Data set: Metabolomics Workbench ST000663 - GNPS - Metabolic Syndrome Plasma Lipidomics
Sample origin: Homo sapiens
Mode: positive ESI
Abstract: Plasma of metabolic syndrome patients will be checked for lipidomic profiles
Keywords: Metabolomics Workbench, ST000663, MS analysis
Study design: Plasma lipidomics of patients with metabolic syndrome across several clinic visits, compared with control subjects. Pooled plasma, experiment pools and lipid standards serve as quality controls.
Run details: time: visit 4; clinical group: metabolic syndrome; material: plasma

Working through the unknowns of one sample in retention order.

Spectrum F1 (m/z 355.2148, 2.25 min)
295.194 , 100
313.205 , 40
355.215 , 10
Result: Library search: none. Formula: undetermined. Precursor loses C2H2O to 313.205, C2H4O2 to 295.194.

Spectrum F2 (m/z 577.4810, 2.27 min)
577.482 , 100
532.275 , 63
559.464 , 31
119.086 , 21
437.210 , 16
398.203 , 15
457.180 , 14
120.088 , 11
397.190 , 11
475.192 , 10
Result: Best ion formula, uncertain: C36H65O5+. This scan alone may not settle the call.

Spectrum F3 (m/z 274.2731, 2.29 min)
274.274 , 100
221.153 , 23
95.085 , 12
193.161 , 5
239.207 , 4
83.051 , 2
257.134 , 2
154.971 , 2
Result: Ion formula C16H36NO2+; adduct and structure open. This scan alone may not settle the call.

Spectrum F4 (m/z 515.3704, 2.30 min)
515.370 , 100 <precursor>
265.178 , 28 <C14H26NaO3+>
247.168 , 18
273.181 , 16 <C16H26NaO2+>
291.191 , 9 <C16H28NaO3+>
411.170 , 4
453.191 , 4
291.202 , 4
471.204 , 3
455.259 , 3
Result: Best ion formula, uncertain: C30H52NaO5+. This scan alone may not settle the call. (p = 0.73)

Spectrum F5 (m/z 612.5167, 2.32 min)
577.481 , 100 <C36H65O5+ (loss of H2O + NH3)>
559.473 , 57 <C36H63O4+ (loss of 2 H2O + NH3)>
595.491 , 48 <C36H67O6+ (loss of NH3)>
435.349 , 22
391.355 , 17 <C26H47O2+>
405.373 , 13 <C27H49O2+>
279.232 , 13 <C18H31O2+>
552.439 , 11 <C33H60O6+•>
612.518 , 9 <precursor>
295.195 , 9
Result: Likely formula C36H66O6 ([M+NH4]+, ion C36H70NO6+). (p = 0.85)

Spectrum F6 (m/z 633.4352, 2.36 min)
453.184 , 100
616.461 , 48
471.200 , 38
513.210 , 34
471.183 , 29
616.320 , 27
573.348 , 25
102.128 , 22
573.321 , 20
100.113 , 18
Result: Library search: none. Formula: undetermined. By mass alone: 102.128 C6H16N+.

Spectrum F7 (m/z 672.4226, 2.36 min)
672.421 , 100 <precursor>
613.346 , 26 <C30H55NaO9P+ (loss of C3H9N)>
489.352 , 25
543.840 , 20
568.333 , 11
552.429 , 10 <C32H58NO6+>
544.352 , 10
613.377 , 6
559.064 , 6
296.193 , 6
Result: Best ion formula, uncertain: C33H64NNaO9P+. This scan alone may not settle the call. (p = 0.71)

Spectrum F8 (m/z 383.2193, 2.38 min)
119.086 , 100 <C9H11+>
323.220 , 15
207.103 , 12 <C12H15O3+>
79.053 , 5
130.931 , 5
263.135 , 4
Result: Best ion formula, uncertain: C24H31O4+. This scan alone may not settle the call. (p = 0.88)

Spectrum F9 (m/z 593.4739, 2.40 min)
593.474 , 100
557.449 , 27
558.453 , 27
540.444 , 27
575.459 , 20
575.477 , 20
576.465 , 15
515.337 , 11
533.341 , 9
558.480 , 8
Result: Best ion formula, uncertain: C36H65O6+. This scan alone may not settle the call.

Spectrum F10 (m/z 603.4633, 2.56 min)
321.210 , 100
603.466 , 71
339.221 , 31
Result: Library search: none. Tentative formulas, best first: C34H67O6S+ (84% of fragment height).

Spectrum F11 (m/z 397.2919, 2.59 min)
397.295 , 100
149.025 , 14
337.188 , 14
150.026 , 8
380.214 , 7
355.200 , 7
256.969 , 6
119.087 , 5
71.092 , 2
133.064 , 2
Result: Ion formula C21H42NaO5+; adduct and structure open. This ion alone may not settle the call.

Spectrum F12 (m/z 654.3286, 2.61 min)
637.304 , 100 <C33H51O8P2+ (loss of NH3)>
581.242 , 40 <C29H43O8P2+ (loss of C4H11N)>
525.181 , 14 <C25H35O8P2+>
654.332 , 14 <precursor>
393.087 , 4 <C15H23O8P2+>
Result: Tentatively CC(C)(C)c1ccc(OP2(=O)OCC3(CO2)COP(=O)(Oc2ccc(C(C)(C)C)cc2C(C)(C)C)OC3)c(C(C)(C)C)c1 (C33H50O8P2, [M+NH4]+). (p = 0.63).
Ranked candidates for C33H50O8P2 [M+NH4]+: CC(C)(C)c1ccc(OP2(=O)OCC3(CO2)COP(=O)(Oc2ccc(C(C)(C)C)cc2C(C)(C)C)OC3)c(C(C)(C)C)c1 (0.63); other (0.37)

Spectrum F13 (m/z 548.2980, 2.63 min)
531.274 , 100 <C33H39O6+ (loss of NH3)>
119.086 , 38 <C9H11+>
263.128 , 11 <C15H19O4+>
397.200 , 10 <C24H29O5+>
133.065 , 9 <C9H9O+>
411.179 , 7 <C24H27O6+>
548.304 , 5 <precursor>
307.115 , 5
Result: Likely formula C33H38O6 ([M+NH4]+, ion C33H42NO6+). (p = 0.90)

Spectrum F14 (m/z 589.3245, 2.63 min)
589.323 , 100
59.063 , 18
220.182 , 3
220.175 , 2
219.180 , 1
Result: Best ion formula, uncertain: C35H45N2O6+. This ion alone may not settle the call.

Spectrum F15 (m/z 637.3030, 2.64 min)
637.305 , 100 <precursor>
581.242 , 74 <C29H43O8P2+ (loss of C4H8)>
525.180 , 24 <C25H35O8P2+>
393.085 , 8 <C15H23O8P2+>
337.025 , 7
469.117 , 4 <C21H27O8P2+>
Result: Best ion formula, uncertain: C33H51O8P2+. This ion alone may not settle the call. (p = 0.76)
